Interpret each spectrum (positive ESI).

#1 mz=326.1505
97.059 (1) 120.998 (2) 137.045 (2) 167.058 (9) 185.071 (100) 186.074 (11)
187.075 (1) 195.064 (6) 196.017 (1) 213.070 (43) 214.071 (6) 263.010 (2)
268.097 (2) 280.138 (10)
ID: Tentatively CC(C)CC(NC(=O)c1cc2c(cn1)[nH]c1ccccc12)C(=O)O or a related isomer (C18H19N3O3, [M+H]+). RT 276 s.
Chance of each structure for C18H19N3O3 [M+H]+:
  CC(C)CC(NC(=O)c1cc2c(cn1)[nH]c1ccccc12)C(=O)O, p=0.31
  CCC(C)C(NC(=O)c1cc2c(cn1)[nH]c1ccccc12)C(=O)O, p=0.07
  something else, p=0.62
Peak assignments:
  m/z 213.070 C17H9+
  m/z 185.071 C11H9N2O+

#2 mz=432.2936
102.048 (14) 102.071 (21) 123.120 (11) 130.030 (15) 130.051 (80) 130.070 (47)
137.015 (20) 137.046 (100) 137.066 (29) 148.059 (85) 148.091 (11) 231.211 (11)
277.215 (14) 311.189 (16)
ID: Unknown. RT 291 s.

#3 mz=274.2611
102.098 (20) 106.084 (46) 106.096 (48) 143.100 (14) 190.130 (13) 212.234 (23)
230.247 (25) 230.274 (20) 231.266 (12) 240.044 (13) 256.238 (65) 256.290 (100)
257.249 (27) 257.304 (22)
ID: Fragments with one fitting formula: 106.096 C3H12N3O+. RT 294 s.

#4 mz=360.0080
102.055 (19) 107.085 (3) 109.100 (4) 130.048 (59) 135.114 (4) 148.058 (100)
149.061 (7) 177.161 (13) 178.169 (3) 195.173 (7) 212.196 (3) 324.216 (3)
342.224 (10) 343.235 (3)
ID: Tentative composition C13H15BrNO6+. Much of the strong signal is not assigned to this ion. RT 301 s.

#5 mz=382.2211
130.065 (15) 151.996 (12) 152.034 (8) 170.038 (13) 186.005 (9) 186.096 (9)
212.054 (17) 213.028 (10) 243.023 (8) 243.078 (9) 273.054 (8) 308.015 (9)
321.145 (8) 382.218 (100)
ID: The ion is C18H33NNaO6+. This ion alone may not settle the call. RT 303 s.

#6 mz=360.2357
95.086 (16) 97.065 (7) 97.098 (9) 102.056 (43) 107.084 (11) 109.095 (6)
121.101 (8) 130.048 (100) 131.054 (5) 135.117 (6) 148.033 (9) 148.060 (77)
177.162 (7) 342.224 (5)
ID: Likely formula C18H33NO6 ([M+H]+, ion C18H34NO6+). Likely class: Carboxylic acids and derivatives. RT 304 s.
Chance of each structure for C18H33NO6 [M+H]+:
  3-hydroxytridecanoyl glutamic acid, CCCCCCCCCCC(O)CC(=O)NC(CCC(=O)O)C(=O)O (in silico), p=0.12
  something else, p=0.88
Peak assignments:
  m/z 342.224 C18H32NO5+ loss of H2O
  m/z 148.060 C5H10NO4+
  m/z 135.117 C10H15+
  m/z 121.101 C9H13+
  m/z 107.084 C8H11+
  m/z 102.056 C4H8NO2+
  m/z 97.065 C6H9O+
  m/z 95.086 C7H11+

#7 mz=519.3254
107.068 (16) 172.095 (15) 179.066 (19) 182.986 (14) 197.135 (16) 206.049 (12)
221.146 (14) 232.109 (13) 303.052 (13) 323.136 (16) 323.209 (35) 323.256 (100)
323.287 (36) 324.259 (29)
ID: No confident match or formula. RT 311 s.

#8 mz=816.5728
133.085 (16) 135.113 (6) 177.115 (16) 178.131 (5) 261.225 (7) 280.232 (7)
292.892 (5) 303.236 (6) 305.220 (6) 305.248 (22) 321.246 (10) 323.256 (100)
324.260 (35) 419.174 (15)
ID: Tentative composition C44H83NO10P+. Likely class: Glycerophospholipids. RT 318 s.
Peak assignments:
  m/z 419.174 C26H28O3P+
  m/z 323.256 C20H35O3+
  m/z 305.248 C20H33O2+

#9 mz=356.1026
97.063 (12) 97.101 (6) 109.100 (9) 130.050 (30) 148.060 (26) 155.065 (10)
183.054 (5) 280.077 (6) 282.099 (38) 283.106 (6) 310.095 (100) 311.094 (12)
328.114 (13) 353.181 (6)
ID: Tentative composition C21H14N3O3+. RT 322 s.

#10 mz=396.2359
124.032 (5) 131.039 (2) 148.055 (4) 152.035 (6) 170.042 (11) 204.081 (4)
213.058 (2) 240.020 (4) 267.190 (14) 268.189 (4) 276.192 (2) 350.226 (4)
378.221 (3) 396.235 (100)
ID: Tentative composition C19H35NNaO6+. RT 323 s.

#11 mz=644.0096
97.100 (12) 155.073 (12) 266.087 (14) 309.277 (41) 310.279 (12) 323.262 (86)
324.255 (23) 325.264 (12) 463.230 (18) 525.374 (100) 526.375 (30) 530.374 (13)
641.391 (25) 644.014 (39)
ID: Fragments with one fitting formula: 97.100 C7H13+. RT 328 s.

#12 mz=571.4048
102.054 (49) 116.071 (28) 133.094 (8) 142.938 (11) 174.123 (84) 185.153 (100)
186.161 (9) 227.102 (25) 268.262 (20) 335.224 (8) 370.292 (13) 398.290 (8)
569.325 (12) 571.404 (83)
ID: Fragments with one fitting formula: 116.071 C5H10NO2+, 102.054 C4H8NO2+. RT 330 s.

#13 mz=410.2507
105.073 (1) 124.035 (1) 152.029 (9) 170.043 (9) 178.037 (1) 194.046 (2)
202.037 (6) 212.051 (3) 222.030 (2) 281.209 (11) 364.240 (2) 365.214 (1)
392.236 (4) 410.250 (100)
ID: Likely formula C20H37NO6 ([M+Na]+, ion C20H37NNaO6+). RT 338 s.

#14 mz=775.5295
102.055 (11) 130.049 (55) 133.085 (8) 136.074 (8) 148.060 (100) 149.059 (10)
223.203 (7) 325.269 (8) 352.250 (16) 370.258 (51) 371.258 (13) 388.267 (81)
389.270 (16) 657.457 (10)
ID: Tentative composition C40H75N2O12+. This ion alone may not settle the call. RT 340 s.
Peak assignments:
  m/z 388.267 C20H38NO6+
  m/z 371.258 C24H35O3+
  m/z 370.258 C20H36NO5+
  m/z 223.203 C15H27O+
  m/z 149.059 C9H9O2+
  m/z 148.060 C5H10NO4+
  m/z 136.074 C8H10NO+
  m/z 133.085 C6H13O3+
  m/z 130.049 C5H8NO3+
  m/z 102.055 C4H8NO2+

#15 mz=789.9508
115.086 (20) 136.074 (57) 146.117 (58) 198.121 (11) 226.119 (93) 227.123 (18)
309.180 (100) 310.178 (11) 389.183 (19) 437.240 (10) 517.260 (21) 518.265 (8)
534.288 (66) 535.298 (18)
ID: Fragments with one fitting formula: 115.086 C5H11N2O+. RT 347 s.

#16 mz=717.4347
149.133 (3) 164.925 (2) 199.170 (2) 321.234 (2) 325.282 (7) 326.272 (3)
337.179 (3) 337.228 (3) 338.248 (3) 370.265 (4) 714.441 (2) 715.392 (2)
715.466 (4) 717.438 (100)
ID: Fragments with one fitting formula: 149.133 C11H17+. RT 350 s.

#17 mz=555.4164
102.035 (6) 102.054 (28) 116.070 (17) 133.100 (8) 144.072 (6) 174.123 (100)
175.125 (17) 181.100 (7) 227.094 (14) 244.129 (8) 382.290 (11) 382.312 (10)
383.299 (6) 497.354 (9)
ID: Fragments with one fitting formula: 116.070 C5H10NO2+, 102.054 C4H8NO2+, 102.035 C7H4N+. RT 352 s.

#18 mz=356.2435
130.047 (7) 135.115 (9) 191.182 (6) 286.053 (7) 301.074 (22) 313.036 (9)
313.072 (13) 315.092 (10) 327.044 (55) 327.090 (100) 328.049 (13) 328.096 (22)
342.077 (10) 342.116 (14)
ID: Tentative composition C19H34NO5+. Much of the strong signal is not assigned to this ion. RT 354 s.

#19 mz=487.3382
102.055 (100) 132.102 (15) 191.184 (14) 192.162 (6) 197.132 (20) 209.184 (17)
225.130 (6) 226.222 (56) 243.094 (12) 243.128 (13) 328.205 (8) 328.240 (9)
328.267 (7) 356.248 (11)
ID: Tentative composition C25H47N2O7+. RT 355 s.
Chance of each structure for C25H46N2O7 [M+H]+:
  Gageotetrin A, CCC(C)CCCCCCCC(O)CC(=O)NC(CCC(=O)O)C(=O)NC(CC(C)C)C(=O)O, p=0.21
  something else, p=0.79
Peak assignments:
  m/z 197.132 C15H17+
  m/z 132.102 C6H14NO2+
  m/z 102.055 C4H8NO2+

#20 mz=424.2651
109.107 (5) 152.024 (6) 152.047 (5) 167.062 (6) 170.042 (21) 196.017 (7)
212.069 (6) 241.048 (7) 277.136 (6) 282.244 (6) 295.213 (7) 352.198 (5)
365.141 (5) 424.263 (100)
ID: The ion is C21H39NNaO6+. This ion alone may not settle the call. RT 359 s.

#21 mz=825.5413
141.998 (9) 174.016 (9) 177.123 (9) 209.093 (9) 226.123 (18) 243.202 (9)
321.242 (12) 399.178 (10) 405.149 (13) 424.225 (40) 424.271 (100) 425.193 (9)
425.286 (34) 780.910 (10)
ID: Likely formula C21H39NO6 ([2M+Na]+, ion C42H78N2NaO12+). Likely class: Carboxylic acids and derivatives. This ion alone may not settle the call. RT 359 s.
Peak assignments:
  m/z 321.242 C20H33O3+
  m/z 226.123 C15H16NO+
  m/z 177.123 C7H17N2O3+
  m/z 174.016 C7H5NNaO3+
  m/z 141.998 CH4NO7+

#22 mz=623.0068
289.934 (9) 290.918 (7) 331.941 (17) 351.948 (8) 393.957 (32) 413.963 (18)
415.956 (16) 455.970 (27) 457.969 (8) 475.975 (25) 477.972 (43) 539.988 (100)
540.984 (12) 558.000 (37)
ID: Reads as inorganic or metal-containing ion. RT 361 s.

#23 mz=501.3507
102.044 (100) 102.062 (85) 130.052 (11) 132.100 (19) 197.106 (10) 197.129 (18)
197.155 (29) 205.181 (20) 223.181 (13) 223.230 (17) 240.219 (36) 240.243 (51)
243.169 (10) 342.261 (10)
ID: Likely formula C26H48N2O7 ([M+H]+, ion C26H49N2O7+). This scan alone may not settle the call. RT 369 s.
Peak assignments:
  m/z 342.261 C19H36NO4+
  m/z 243.169 C12H23N2O3+
  m/z 223.181 C13H23N2O+
  m/z 197.129 C10H17N2O2+
  m/z 197.106 C13H13N2+
  m/z 132.100 C6H14NO2+

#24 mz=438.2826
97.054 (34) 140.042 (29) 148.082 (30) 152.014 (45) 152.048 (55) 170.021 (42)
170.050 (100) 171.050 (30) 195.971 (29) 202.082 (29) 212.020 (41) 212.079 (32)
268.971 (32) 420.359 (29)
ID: Tentative composition C22H41NNaO6+. This ion alone may not settle the call. RT 374 s.

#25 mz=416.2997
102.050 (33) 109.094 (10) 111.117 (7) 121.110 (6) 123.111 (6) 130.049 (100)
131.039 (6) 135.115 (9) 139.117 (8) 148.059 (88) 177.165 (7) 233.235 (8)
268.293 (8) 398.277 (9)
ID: Likely formula C22H41NO6 ([M+H]+, ion C22H42NO6+). Likely class: Carboxylic acids and derivatives. RT 376 s.
Chance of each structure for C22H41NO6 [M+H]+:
  CCCCCCCCCCCCCCC(O)CC(=O)NC(CCC(=O)O)C(=O)O (in silico), p=0.11
  something else, p=0.89
Peak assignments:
  m/z 177.165 C13H21+
  m/z 148.059 C5H10NO4+
  m/z 130.049 C5H8NO3+
  m/z 111.117 C8H15+

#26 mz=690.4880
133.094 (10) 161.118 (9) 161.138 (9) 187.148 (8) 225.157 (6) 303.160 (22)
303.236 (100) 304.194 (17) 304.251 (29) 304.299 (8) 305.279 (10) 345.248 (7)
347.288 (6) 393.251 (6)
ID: Fragments with one fitting formula: 161.138 C6H17N4O+. RT 403 s.

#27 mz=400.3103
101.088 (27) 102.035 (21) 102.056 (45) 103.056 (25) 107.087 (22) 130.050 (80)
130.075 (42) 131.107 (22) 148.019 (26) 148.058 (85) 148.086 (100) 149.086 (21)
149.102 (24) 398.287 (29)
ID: Fragments with one fitting formula: 131.107 C7H15O2+, 102.056 C4H8NO2+, 102.035 C7H4N+. RT 408 s.

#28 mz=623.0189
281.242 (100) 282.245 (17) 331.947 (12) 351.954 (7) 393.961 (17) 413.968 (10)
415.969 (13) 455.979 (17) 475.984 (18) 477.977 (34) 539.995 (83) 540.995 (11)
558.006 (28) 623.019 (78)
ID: Reads as inorganic or metal-containing ion. RT 431 s.

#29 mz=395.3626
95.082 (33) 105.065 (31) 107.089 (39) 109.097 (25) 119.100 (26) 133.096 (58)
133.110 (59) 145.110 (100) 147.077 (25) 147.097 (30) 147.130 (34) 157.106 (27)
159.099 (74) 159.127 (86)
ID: Fragments with one fitting formula: 133.096 C5H13N2O2+, 105.065 C3H9N2O2+. RT 434 s.

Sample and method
Organism or sample type: Actinomycetes
Preparation in this study: Actinomycete culture extracts (ethyl acetate, DCM/MeOH and other fractions); UltiMate 3000 UPLC with Bruker Maxis Q-TOF, ESI.
Data set: T ISH SEVEN STRAIN MODELLING
